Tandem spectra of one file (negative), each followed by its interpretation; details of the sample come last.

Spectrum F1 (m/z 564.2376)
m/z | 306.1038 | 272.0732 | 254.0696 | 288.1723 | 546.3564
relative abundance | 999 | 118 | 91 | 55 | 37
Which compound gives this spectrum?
Formula candidates: C27H38N3O8S- (score 0.15, explains 79%). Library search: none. Observed at 3748 s. Energy setting: 35.

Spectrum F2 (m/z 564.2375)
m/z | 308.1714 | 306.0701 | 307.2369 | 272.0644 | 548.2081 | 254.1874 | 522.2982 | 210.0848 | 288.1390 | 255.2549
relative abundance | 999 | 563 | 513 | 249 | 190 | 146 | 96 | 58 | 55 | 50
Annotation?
Formula candidates: C27H38N3O8S- (score 0.20, explains 77%). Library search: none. Observed at 3753 s. Energy setting: 35.

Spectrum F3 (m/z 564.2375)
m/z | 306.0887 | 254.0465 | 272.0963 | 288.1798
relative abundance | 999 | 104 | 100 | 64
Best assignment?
Formula candidates: C27H38N3O8S- (score 0.23, explains 94%). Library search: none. Observed at 3754 s. Energy setting: 35.

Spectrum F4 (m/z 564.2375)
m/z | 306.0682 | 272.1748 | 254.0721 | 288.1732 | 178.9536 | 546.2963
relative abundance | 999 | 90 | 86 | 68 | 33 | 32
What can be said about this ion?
Formula candidates: C27H38N3O8S- (score 0.24, explains 86%). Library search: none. Observed at 3757 s. Energy setting: 35.

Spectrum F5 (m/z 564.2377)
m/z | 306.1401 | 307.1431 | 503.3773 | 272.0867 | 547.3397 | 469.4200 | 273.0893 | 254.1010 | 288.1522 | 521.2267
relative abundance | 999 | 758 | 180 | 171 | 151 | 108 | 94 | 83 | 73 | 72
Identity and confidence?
Formula candidates: C27H38N3O8S- (score 0.09, explains 64%). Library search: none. Observed at 3769 s. Energy setting: 35.

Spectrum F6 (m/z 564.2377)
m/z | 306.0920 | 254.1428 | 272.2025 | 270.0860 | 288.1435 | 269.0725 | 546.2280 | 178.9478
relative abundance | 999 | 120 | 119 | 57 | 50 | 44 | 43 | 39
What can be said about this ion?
Formula candidates: C27H38N3O8S- (score 0.37, explains 91%). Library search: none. Observed at 3771 s. Energy setting: 35.

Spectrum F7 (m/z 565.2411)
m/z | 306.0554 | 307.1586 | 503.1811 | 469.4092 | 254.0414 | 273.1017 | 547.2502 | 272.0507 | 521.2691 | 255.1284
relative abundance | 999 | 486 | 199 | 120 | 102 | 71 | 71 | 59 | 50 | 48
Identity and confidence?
Formula candidates: C28H41N2O6S2- (score 0.10, explains 73%). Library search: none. Observed at 3771 s. Energy setting: 35.

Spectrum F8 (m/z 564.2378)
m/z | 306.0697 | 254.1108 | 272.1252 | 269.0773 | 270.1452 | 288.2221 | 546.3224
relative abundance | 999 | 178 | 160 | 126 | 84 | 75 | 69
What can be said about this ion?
Formula candidates: C27H38N3O8S- (score 0.15, explains 68%). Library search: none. Observed at 3776 s. Energy setting: 35.

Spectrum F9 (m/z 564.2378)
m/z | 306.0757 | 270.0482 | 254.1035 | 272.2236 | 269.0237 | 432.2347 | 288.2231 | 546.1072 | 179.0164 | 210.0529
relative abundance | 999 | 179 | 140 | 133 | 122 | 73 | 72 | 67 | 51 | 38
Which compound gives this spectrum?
Formula candidates: C27H38N3O8S- (score 0.14, explains 81%). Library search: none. Observed at 3781 s. Energy setting: 35.

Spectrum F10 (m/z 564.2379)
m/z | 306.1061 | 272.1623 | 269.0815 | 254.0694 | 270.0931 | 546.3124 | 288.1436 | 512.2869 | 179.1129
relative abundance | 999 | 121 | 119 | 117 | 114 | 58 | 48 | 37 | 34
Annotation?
Formula candidates: C27H38N3O8S- (score 0.39, explains 74%). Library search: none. Observed at 3784 s. Energy setting: 35.

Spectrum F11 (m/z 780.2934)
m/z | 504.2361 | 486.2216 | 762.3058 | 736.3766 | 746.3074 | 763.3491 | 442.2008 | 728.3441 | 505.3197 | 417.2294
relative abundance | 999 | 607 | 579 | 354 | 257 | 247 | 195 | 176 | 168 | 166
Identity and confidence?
Precursor loses H2S to 746.3074. No formula scored well. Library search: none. Observed at 3786 s. Energy setting: 35.

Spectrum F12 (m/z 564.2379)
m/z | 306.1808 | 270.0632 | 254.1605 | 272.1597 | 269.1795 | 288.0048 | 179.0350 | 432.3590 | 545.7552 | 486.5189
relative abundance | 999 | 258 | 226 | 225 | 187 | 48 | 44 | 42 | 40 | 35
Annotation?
Formula candidates: C27H38N3O8S- (score 0.30, explains 69%). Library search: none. Observed at 3789 s. Energy setting: 35.

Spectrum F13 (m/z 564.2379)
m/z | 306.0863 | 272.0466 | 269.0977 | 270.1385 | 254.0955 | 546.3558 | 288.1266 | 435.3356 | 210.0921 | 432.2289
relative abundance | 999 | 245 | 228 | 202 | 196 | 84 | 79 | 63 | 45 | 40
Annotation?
Formula candidates: C27H38N3O8S- (score 0.31, explains 82%). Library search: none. Observed at 3792 s. Energy setting: 35.

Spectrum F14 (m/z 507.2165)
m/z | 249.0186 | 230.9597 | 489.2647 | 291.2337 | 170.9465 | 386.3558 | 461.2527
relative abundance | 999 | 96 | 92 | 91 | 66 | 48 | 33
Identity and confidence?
Formula candidates: C25H35N2O7S- (score 0.33, explains 44%). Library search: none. Observed at 3793 s. Energy setting: 35.

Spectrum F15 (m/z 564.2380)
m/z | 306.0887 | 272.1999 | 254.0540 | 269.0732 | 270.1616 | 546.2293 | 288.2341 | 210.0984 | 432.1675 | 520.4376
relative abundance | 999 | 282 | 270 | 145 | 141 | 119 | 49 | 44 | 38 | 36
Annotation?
Precursor loses H2O to 546.2293. Formula candidates: C27H38N3O8S- (score 0.36, explains 75%). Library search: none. Observed at 3794 s. Energy setting: 35.

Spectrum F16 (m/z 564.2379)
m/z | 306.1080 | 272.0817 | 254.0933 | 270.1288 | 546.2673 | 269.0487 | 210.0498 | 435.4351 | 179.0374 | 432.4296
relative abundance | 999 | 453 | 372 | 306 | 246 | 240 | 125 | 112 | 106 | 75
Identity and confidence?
Formula candidates: C27H38N3O8S- (score 0.15, explains 63%). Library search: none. Observed at 3799 s. Energy setting: 35.

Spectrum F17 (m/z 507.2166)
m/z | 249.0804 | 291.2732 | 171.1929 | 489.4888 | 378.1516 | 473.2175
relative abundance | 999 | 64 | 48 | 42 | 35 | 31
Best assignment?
Formula candidates: C25H35N2O7S- (score 0.20, explains 33%). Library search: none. Observed at 3802 s. Energy setting: 35.

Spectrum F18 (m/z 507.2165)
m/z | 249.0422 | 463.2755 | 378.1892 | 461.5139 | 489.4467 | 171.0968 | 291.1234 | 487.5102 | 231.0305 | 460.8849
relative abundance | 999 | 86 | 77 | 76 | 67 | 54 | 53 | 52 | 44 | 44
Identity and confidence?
Formula candidates: C25H35N2O7S- (score 0.32, explains 53%). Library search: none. Observed at 3806 s. Energy setting: 35.

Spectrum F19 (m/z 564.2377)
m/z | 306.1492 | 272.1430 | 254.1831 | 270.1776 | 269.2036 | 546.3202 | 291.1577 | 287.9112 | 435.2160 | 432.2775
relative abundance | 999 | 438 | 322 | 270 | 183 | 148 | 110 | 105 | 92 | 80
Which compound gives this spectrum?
Formula candidates: C27H38N3O8S- (score 0.14, explains 69%). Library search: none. Observed at 3807 s. Energy setting: 35.

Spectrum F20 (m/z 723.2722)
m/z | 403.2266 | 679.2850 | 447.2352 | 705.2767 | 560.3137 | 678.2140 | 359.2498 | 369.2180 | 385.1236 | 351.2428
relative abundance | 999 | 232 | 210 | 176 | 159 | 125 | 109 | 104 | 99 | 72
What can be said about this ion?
Precursor loses CO2 to 679.2850, C2H7N to 678.2140. Formula candidates: C32H43N4O15- (score 0.10, explains 78%). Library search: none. Observed at 3812 s. Energy setting: 35.

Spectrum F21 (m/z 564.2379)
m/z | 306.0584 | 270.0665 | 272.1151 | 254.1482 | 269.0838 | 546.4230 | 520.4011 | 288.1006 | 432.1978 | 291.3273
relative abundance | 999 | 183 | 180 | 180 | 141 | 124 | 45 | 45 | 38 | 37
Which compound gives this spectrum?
Formula candidates: C27H38N3O8S- (score 0.12, explains 62%). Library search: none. Observed at 3815 s. Energy setting: 35.

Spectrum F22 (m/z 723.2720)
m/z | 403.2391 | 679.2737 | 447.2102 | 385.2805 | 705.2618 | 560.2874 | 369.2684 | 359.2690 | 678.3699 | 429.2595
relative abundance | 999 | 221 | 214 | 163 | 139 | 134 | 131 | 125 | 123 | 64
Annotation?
Precursor loses H2O to 705.2618. Formula candidates: C35H42F3N2O11- (score 0.74, explains 80%); C32H43N4O15- (score 0.26, explains 77%). If right, neutral C35H43F3N2O11, [M-H]-. If C35H42F3N2O11-: peaks explained: 705.2618 C35H40F3N2O10-, 560.2874 C30H42NO9-. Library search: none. Observed at 3817 s. Energy setting: 35.

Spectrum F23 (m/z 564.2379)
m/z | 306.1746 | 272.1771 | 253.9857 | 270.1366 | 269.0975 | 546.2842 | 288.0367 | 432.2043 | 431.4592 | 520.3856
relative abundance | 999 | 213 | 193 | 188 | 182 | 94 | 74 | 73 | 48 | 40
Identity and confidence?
Formula candidates: C27H38N3O8S- (score 0.22, explains 65%). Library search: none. Observed at 3817 s. Energy setting: 35.

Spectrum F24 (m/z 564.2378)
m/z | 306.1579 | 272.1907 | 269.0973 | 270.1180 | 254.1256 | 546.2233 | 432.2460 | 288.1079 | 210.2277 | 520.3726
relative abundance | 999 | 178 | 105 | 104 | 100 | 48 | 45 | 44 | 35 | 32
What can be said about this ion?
Formula candidates: C27H38N3O8S- (score 0.27, explains 76%). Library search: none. Observed at 3819 s. Energy setting: 35.

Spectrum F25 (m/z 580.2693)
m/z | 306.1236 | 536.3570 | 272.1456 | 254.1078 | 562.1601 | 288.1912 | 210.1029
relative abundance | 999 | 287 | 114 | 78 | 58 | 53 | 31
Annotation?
Formula candidates: C28H42N3O8S- (score 0.24, explains 64%). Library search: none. Observed at 3820 s. Energy setting: 35.

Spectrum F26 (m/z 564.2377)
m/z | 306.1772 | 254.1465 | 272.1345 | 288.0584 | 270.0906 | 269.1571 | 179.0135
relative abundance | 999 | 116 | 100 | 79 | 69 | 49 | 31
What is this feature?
Formula candidates: C27H38N3O8S- (score 0.31, explains 82%). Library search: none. Observed at 3822 s. Energy setting: 35.

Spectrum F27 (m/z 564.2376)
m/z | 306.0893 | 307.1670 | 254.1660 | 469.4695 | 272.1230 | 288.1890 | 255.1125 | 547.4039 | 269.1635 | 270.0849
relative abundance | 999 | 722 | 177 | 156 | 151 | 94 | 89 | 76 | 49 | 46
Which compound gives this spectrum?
Formula candidates: C27H38N3O8S- (score 0.13, explains 64%). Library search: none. Observed at 3825 s. Energy setting: 35.

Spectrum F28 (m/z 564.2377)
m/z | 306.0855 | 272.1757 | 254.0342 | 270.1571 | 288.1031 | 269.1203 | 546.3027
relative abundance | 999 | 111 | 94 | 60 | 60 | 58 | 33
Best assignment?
Formula candidates: C27H38N3O8S- (score 0.20, explains 76%). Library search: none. Observed at 3827 s. Energy setting: 35.

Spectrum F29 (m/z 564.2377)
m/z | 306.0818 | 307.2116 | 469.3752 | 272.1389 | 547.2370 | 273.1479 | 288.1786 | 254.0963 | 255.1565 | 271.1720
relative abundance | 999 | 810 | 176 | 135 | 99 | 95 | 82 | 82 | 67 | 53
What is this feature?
Formula candidates: C27H38N3O8S- (score 0.19, explains 80%). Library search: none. Observed at 3827 s. Energy setting: 35.

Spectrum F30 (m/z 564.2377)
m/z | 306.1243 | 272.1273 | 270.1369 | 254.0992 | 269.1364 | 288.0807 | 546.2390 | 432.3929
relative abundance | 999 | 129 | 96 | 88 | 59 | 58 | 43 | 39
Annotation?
Formula candidates: C27H38N3O8S- (score 0.12, explains 77%). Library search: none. Observed at 3832 s. Energy setting: 35.

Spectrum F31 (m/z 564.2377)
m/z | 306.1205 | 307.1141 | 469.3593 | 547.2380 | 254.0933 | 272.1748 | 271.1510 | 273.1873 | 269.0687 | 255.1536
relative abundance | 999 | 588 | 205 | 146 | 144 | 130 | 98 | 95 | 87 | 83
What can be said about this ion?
Formula candidates: C27H38N3O8S- (score 0.31, explains 75%). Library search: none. Observed at 3833 s. Energy setting: 35.

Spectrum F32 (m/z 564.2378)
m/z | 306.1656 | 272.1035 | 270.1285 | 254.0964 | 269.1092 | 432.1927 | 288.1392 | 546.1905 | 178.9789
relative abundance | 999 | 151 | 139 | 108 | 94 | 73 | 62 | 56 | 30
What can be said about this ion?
Formula candidates: C27H38N3O8S- (score 0.40, explains 73%). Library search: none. Observed at 3835 s. Energy setting: 35.

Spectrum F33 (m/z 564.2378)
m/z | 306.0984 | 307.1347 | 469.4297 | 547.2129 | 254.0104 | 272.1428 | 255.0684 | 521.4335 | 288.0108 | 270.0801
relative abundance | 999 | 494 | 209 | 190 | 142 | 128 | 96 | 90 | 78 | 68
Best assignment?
Precursor loses NH3 to 547.2129. Formula candidates: C27H38N3O8S- (score 0.55, explains 76%). If right, neutral C27H39N3O8S, [M-H]-. If C27H38N3O8S-: fragment formulas: 547.2129 C27H35N2O8S-, 272.1428 C12H22N3O2S-, 270.0801 C12H16NO4S-. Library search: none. Observed at 3835 s. Energy setting: 35.

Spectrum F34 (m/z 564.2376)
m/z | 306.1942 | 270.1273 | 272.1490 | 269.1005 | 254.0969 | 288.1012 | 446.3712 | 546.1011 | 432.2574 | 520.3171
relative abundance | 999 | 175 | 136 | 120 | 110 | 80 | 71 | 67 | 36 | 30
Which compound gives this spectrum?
Formula candidates: C27H38N3O8S- (score 0.20, explains 70%). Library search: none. Observed at 3837 s. Energy setting: 35.

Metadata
Listed for the study as a whole: Petroselinum crispum, blank sample
MS platform: LTQ-FT (Thermo Fisher Scientific)
Sample: tissue: root; cultivar: Paramount; organism: Petroselinum crispum
Dataset: LC-MS analysis of parsley
